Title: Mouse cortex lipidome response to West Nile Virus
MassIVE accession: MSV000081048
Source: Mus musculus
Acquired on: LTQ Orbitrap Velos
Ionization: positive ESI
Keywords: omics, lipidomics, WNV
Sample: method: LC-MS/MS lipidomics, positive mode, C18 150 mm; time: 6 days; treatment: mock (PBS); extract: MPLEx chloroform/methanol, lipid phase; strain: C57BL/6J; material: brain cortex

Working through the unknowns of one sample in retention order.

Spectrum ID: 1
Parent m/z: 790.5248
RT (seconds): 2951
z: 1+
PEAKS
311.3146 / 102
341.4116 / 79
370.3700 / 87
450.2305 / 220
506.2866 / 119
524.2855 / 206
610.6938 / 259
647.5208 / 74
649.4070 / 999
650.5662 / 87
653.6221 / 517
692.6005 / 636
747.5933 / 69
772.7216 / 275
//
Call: Tentative composition C45H75NO8P+. The selected precursor is its M+2 isotope peak.

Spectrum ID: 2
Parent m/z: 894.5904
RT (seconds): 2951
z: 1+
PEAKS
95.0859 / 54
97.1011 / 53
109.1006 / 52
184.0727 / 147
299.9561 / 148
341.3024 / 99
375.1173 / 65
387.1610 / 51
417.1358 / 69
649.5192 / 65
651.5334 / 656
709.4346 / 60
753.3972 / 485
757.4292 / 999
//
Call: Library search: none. Formula: undetermined. Fragments with one fitting formula: 109.1006 C8H13+, 97.1011 C7H13+, 95.0859 C7H11+.

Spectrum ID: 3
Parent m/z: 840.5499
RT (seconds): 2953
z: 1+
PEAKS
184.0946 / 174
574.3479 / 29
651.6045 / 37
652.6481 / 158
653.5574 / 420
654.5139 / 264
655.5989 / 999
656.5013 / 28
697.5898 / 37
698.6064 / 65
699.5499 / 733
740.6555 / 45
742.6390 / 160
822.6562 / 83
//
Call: The ion is C49H79NO8P+. A better scan would help confirm this.

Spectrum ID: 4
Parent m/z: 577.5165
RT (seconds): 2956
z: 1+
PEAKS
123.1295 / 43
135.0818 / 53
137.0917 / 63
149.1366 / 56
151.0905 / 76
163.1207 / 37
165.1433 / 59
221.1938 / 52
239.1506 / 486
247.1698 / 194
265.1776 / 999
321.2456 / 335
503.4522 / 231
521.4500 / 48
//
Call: The ion is C37H69O4+. A better scan would help confirm this.

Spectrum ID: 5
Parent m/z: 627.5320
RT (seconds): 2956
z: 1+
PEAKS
91.0541 / 239 [C7H7+]
93.0697 / 179 [C7H9+]
95.0854 / 421 [C7H11+]
97.1010 / 154 [C7H13+]
105.0697 / 207 [C8H9+]
107.0853 / 112 [C8H11+]
109.1010 / 264 [C8H13+]
119.0852 / 297 [C9H11+]
121.1008 / 113 [C9H13+]
123.1166 / 136 [C9H15+]
133.1008 / 215 [C10H13+]
203.1789 / 225 [C15H23+]
341.3039 / 999 [C21H41O3+]
627.5329 / 354 [C41H71O4+ precursor]
//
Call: Tentative composition C41H71O4+.

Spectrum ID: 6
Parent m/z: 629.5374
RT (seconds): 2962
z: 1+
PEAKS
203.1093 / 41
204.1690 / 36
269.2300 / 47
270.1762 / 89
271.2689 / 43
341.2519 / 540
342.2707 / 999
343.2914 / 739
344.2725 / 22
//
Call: Tentative composition C41H71O4+. The selected precursor is its M+2 isotope peak.

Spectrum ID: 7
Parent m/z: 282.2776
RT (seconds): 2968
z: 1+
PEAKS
95.0854 / 115 [C7H11+]
97.1010 / 165 [C7H13+]
100.0755 / 73 [C5H10NO+]
109.1010 / 97 [C8H13+]
111.1167 / 117 [C8H15+]
114.0911 / 129 [C6H12NO+]
121.1009 / 84 [C9H13+]
128.1067 / 107 [C7H14NO+]
135.1165 / 133 [C10H15+]
149.1321 / 122 [C11H17+]
163.1477 / 81
247.2414 / 374 [C18H31+ loss of H2O + NH3]
265.2519 / 323 [C18H33O+ loss of NH3]
282.2785 / 999 [C18H36NO+ precursor]
//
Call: A weak lead: FA 18:1 amide, C18H35NO, [M+H]+.

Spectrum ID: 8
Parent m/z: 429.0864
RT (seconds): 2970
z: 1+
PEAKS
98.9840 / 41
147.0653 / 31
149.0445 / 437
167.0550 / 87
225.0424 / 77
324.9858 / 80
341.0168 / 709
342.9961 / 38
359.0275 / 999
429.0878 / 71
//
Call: Likely siloxane background ion.

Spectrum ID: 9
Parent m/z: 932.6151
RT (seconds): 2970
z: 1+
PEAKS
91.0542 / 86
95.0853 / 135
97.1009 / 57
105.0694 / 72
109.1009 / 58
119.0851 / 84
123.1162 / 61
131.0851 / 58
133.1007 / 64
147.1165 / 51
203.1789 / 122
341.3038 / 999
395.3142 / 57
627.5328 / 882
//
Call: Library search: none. Formula: undetermined. Fragments with one fitting formula: 147.1165 C11H15+, 133.1007 C10H13+, 131.0851 C10H11+, 123.1162 C9H15+, 119.0851 C9H11+, 109.1009 C8H13+, 105.0694 C8H9+, 97.1009 C7H13+, 95.0853 C7H11+, 91.0542 C7H7+.

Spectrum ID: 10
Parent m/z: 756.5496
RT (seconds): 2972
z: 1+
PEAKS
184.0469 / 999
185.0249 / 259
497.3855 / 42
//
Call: Tentative composition C42H79NO8P+. A better scan would help confirm this.

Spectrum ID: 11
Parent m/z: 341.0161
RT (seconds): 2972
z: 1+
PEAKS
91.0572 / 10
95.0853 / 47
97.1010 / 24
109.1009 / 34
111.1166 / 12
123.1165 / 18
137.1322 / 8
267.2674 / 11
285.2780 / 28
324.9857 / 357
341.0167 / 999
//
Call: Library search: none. Candidate ion formulas, none certain: C10H15O9P2+ (69% of fragment height). Fragments with one fitting formula: 123.1165 C9H15+, 109.1009 C8H13+, 97.1010 C7H13+, 95.0853 C7H11+.

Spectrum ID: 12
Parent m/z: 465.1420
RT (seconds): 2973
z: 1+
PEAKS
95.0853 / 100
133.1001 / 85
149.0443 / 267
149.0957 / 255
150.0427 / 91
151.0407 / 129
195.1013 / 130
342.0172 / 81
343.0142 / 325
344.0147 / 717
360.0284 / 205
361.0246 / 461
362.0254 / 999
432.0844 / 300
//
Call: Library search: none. Formula: undetermined. Fragments with one fitting formula: 149.0957 C10H13O+, 133.1001 C10H13+, 95.0853 C7H11+.

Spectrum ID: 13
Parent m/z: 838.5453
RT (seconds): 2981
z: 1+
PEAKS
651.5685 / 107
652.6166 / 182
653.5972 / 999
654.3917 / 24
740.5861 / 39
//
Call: Tentative composition C46H79NO10P+. The selected precursor is its M+2 isotope peak.

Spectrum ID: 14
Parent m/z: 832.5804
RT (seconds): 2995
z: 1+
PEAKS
184.0154 / 999 [C7H7NO3P+]
306.1359 / 26
379.1496 / 30
475.5418 / 89
505.2038 / 31
549.1635 / 255
565.2644 / 46
637.3429 / 50
650.3729 / 99
665.5198 / 51
695.6356 / 79
734.6611 / 183
814.8540 / 58
//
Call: Likely the lipid PC 40:7 (C48H82NO8P, [M+H]+).

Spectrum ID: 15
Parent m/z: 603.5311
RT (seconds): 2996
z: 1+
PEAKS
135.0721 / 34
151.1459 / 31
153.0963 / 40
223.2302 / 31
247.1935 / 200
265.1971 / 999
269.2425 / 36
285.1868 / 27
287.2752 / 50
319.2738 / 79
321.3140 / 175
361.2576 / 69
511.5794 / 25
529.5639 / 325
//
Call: The ion is C39H71O4+. A better scan would help confirm this.

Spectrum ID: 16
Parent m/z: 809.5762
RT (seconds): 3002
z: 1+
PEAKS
124.9995 / 38
184.0728 / 999 [C5H15NO4P+]
185.0764 / 315
186.0771 / 207
187.0806 / 22
//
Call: A weak lead: PE 40:6, C45H78NO8P, [M+NH4]+. A better scan would help confirm this.

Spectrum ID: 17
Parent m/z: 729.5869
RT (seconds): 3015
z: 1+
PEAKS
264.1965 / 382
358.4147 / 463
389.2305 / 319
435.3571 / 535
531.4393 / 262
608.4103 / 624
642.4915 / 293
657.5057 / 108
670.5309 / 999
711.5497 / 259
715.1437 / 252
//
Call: Ion C41H82N2O6P+, likely [M+H]+ of C41H81N2O6P; structure open. A better scan would help confirm this.

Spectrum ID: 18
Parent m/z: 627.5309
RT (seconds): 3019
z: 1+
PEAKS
91.0540 / 252 [C7H7+]
93.0697 / 157 [C7H9+]
95.0853 / 384 [C7H11+]
97.1009 / 140 [C7H13+]
105.0696 / 214 [C8H9+]
107.0852 / 108 [C8H11+]
109.1009 / 244 [C8H13+]
119.0851 / 270 [C9H11+]
123.1164 / 125 [C9H15+]
131.0851 / 107 [C10H11+]
133.1007 / 217 [C10H13+]
203.1786 / 216 [C15H23+]
341.3036 / 999 [C21H41O3+]
627.5330 / 357 [C41H71O4+ precursor]
//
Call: Tentative composition C41H71O4+.

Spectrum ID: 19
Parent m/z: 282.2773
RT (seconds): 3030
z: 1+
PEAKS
95.0854 / 215 [C7H11+]
97.1011 / 335 [C7H13+]
100.0756 / 139 [C5H10NO+]
109.1010 / 177 [C8H13+]
111.1167 / 192 [C8H15+]
114.0912 / 227 [C6H12NO+]
121.1010 / 170 [C9H13+]
128.1067 / 181 [C7H14NO+]
135.1166 / 258 [C10H15+]
149.1322 / 211 [C11H17+]
163.1478 / 135
247.2415 / 510 [C18H31+ loss of H2O + NH3]
265.2520 / 443 [C18H33O+ loss of NH3]
282.2787 / 999 [C18H36NO+ precursor]
//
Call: A weak lead: FA 18:1 amide, C18H35NO, [M+H]+.

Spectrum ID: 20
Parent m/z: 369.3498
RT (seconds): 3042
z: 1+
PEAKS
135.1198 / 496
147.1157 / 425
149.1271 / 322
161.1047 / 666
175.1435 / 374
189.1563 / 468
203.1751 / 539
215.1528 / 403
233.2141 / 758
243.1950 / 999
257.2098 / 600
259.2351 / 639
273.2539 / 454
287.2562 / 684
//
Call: The ion is C27H45+. A better scan would help confirm this. Some main peaks are unassigned, so the spectrum may be mixed.

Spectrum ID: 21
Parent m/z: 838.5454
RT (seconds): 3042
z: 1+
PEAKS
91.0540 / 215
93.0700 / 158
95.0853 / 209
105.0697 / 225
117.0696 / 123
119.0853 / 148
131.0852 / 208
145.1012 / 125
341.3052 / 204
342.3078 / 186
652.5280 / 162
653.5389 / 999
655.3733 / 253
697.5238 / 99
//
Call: A weak lead: PS 40:6, C46H78NO10P, [M+H]+. The selected precursor is its M+2 isotope peak.

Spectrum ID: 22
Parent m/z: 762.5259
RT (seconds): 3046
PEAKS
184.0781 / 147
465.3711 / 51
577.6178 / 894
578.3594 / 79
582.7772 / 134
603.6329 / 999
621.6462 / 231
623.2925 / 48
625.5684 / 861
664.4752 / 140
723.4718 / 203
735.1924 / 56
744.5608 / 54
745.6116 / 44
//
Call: Tentative composition C40H77NO10P+. A better scan would help confirm this. Some main peaks are unassigned, so the spectrum may be mixed.

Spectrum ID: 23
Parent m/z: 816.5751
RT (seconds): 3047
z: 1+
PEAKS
91.0538 / 80 [C7H7+]
93.0697 / 140 [C7H9+]
95.0856 / 112 [C7H11+]
105.0687 / 65 [C8H9+]
106.8456 / 60
107.0850 / 91 [C8H11+]
109.1003 / 61 [C8H13+]
131.0848 / 84 [C10H11+]
184.0726 / 999 [C5H15NO4P+]
453.8393 / 69
530.7032 / 62
558.2095 / 61
674.5346 / 64 [C41H72NO6+]
675.5251 / 265
//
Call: A weak lead: PC 36:3;O2, C44H82NO10P, [M+H]+. A better scan would help confirm this.

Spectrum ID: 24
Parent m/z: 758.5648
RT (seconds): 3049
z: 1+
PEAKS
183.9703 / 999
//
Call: Tentative composition C42H81NO8P+. A better scan would help confirm this. Some main peaks are unassigned, so the spectrum may be mixed.

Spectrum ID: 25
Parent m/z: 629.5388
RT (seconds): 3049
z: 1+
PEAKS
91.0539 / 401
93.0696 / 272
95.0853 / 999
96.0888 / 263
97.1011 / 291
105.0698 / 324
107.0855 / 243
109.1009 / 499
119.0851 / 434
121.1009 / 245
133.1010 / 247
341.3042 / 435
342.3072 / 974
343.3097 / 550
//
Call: Tentative composition C41H71O4+.

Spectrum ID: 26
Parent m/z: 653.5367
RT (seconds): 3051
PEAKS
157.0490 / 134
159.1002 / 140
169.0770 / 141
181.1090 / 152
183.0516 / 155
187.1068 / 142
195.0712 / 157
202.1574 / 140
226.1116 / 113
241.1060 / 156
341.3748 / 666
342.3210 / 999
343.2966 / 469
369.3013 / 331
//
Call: Tentative composition C43H71O4+. The selected precursor is its M+2 isotope peak.

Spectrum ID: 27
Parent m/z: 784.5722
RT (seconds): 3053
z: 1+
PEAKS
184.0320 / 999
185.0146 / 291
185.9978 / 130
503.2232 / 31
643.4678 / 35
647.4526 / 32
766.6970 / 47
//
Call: Tentative composition C44H81NO8P+. The selected precursor is its M+2 isotope peak.

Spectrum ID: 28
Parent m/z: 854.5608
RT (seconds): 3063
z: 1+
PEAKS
91.0540 / 56 [C7H7+]
93.0696 / 49 [C7H9+]
95.0853 / 62 [C7H11+]
105.0696 / 37
109.1009 / 39
119.0852 / 32
121.1007 / 40
131.0851 / 44 [C10H11+]
146.9813 / 999 [C2H5NaO4P+]
184.0726 / 77
467.2521 / 36
513.2361 / 60 [C27H39NaO6P+]
649.5172 / 110
671.4990 / 490
//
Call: Ion C48H82NNaO8P+, likely [M+Na]+ of C48H82NO8P; structure open. Class: Glycerophospholipids.

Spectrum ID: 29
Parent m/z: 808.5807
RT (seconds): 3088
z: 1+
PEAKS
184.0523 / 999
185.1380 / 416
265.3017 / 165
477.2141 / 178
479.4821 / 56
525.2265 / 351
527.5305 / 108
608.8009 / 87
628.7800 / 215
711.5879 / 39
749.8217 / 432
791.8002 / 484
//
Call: Ion C46H83NO8P+, likely [M+H]+ of C46H82NO8P; structure open. Some main peaks are unassigned, so the spectrum may be mixed.
